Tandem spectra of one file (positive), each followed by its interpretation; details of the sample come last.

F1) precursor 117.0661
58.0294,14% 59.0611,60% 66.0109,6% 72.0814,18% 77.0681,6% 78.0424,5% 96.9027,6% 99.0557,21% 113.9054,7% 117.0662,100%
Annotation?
Likely formula C4H8N2O2 ([M+H]+, ion C4H9N2O2+). Confidence 0.70. Retention 179 s.
Annotated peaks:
- 117.0662 C4H9N2O2+ precursor
- 99.0557 C4H7N2O+ loss of H2O
- 59.0611 C2H7N2+ loss of C2H2O2
- 58.0294 C2H4NO+ loss of C2H5NO
Structure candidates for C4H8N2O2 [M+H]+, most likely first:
- 0.28 CC(=O)NNC(C)=O
- 0.04 2-(aminomethyl)-1,3-oxazolidin-5-one, NCC1NCC(=O)O1
- 0.68 not listed

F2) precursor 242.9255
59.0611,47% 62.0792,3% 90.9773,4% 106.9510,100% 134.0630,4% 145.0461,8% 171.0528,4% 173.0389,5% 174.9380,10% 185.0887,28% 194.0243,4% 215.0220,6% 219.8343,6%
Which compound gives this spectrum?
Reads as salt cluster ion (C3H3O6Na3K+). Confidence 0.95. Retention 180 s.

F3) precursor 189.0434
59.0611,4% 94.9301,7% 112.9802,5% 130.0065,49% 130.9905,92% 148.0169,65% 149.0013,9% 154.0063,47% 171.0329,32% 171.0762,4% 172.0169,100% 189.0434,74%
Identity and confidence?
Losses from the precursor: NH3 to 172.0169, H2O to 171.0329, H2O + NH3 to 154.0063. Retention 179 s.

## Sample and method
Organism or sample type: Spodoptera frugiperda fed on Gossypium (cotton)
MS platform: Q Exactive
Preparation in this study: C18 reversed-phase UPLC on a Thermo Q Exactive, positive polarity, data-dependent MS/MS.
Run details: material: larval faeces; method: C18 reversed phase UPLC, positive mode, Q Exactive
Dataset: Massive Cotton pos gutcontent faeces
